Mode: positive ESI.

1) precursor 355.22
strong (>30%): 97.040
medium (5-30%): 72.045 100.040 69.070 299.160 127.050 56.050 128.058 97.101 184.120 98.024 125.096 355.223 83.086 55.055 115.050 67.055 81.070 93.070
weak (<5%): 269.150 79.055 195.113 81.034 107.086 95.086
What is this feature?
By mass alone: 127.050 C5H7N2O2+, 115.050 C4H7N2O2+, 100.040 C4H6NO2+, 98.024 C4H4NO2+, 97.101 C7H13+, 97.040 C4H5N2O+, 93.070 C7H9+, 83.086 C6H11+, 81.070 C6H9+, 72.045 C3H6NO+, 69.070 C5H9+, 67.055 C5H7+, 56.050 C3H6N+, 55.055 C4H7+. Formula: undetermined. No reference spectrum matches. Elutes at 236 s.

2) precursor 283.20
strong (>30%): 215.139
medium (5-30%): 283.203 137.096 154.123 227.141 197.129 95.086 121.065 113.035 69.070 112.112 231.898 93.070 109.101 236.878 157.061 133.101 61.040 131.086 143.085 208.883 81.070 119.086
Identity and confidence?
By mass alone: 157.061 C6H9N2O3+, 121.065 C8H9O+, 119.086 C9H11+, 113.035 C4H5N2O2+, 112.112 C7H14N+, 109.101 C8H13+, 95.086 C7H11+, 93.070 C7H9+, 81.070 C6H9+, 69.070 C5H9+. Formula: undetermined. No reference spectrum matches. Elutes at 238 s.

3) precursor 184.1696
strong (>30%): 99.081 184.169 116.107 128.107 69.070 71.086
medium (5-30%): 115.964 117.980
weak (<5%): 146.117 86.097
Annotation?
By mass alone: 116.107 C6H14NO+, 99.081 C6H11O+, 71.086 C5H11+, 69.070 C5H9+. Formula: undetermined. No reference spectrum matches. Elutes at 238 s.

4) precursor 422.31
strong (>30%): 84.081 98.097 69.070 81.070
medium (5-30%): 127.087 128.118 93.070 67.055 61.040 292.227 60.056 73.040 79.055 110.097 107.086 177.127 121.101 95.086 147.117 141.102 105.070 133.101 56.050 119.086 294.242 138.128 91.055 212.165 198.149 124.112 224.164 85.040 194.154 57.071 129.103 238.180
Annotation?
By mass alone: 147.117 C11H15+, 138.128 C9H16N+, 129.103 C6H13N2O+, 128.118 C6H14N3+, 124.112 C8H14N+, 119.086 C9H11+, 110.097 C7H12N+, 107.086 C8H11+, 105.070 C8H9+, 98.097 C6H12N+, 95.086 C7H11+, 93.070 C7H9+, 91.055 C7H7+, 85.040 C3H5N2O+, 84.081 C5H10N+, 81.070 C6H9+, 79.055 C6H7+, 73.040 C2H5N2O+, 69.070 C5H9+, 67.055 C5H7+, 57.071 C4H9+, 56.050 C3H6N+. Formula: undetermined. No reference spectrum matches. Elutes at 240 s.

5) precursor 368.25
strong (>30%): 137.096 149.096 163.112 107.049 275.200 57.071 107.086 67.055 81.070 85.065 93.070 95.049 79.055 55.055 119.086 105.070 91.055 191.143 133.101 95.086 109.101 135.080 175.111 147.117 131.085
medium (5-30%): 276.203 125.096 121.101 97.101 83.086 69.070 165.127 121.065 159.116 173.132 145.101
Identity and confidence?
Tentatively the lipid MG 18:4;O (C21H34O5, [M+H]+). The selected precursor is its M+1 isotope peak. Elutes at 246 s.

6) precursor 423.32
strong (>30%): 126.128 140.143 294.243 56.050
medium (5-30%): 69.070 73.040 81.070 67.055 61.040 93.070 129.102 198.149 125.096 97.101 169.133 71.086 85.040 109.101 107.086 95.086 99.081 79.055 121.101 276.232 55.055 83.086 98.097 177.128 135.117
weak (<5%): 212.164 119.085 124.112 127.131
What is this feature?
By mass alone: 140.143 C9H18N+, 126.128 C8H16N+, 109.101 C8H13+, 107.086 C8H11+, 99.081 C6H11O+, 98.097 C6H12N+, 97.101 C7H13+, 95.086 C7H11+, 93.070 C7H9+, 85.040 C3H5N2O+, 83.086 C6H11+, 81.070 C6H9+, 79.055 C6H7+, 73.040 C2H5N2O+, 71.086 C5H11+, 69.070 C5H9+, 67.055 C5H7+, 56.050 C3H6N+, 55.055 C4H7+. Formula: undetermined. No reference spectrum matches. Elutes at 247 s.

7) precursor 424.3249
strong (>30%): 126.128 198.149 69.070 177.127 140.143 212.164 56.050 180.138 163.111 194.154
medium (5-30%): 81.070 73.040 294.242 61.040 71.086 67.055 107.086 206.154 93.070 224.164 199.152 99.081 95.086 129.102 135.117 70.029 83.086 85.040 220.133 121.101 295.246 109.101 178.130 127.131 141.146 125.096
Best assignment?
By mass alone: 140.143 C9H18N+, 129.102 C6H13N2O+, 126.128 C8H16N+, 109.101 C8H13+, 107.086 C8H11+, 99.081 C6H11O+, 95.086 C7H11+, 93.070 C7H9+, 85.040 C3H5N2O+, 83.086 C6H11+, 81.070 C6H9+, 73.040 C2H5N2O+, 71.086 C5H11+, 70.029 C3H4NO+, 69.070 C5H9+, 67.055 C5H7+, 56.050 C3H6N+. Formula: undetermined. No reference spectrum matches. Elutes at 249 s.

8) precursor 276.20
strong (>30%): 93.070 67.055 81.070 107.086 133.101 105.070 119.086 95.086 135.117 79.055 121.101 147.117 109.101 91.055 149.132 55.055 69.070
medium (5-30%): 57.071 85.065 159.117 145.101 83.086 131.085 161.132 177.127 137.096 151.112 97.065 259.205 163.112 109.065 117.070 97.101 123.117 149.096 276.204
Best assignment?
By mass alone: 97.101 C7H13+, 85.065 C5H9O+, 83.086 C6H11+, 69.070 C5H9+, 67.055 C5H7+, 57.071 C4H9+, 55.055 C4H7+. Formula: undetermined. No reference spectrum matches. Elutes at 251 s.

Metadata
Sample origin: Euphorbiaceae
Instrument: Q-Exactive Plus
Preparation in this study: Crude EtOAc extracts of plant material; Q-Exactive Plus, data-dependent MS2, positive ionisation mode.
This injection: material: plant crude extract; extract: ethyl acetate; method: Q-Exactive Plus, ddMS2, positive mode; setting: New Caledonia
Data set: New Caledonian Euphorbiaceae part1
Repository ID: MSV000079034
